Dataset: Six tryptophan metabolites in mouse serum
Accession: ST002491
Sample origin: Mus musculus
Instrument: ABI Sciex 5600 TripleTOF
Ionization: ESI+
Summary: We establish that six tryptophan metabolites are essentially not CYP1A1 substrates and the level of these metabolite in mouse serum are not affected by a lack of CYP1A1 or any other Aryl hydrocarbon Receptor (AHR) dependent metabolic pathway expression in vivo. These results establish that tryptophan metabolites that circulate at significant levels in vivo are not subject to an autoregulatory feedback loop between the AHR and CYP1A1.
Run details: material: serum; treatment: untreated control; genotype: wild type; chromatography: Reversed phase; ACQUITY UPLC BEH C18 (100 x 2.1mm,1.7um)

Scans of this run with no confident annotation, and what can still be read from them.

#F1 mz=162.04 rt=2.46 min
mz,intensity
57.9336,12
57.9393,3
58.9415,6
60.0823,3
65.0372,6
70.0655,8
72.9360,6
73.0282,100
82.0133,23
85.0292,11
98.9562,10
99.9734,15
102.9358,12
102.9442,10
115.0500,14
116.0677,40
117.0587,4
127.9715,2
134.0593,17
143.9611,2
Unassigned.

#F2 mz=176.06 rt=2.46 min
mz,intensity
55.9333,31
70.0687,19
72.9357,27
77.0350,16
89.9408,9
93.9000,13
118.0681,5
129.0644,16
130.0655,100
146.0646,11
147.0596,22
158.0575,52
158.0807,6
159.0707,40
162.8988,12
Reads as inorganic or metal-containing ion. This scan alone may not settle the call.

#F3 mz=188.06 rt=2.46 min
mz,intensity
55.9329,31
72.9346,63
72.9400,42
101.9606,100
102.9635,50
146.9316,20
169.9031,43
Reads as inorganic or metal-containing ion. This scan alone may not settle the call.
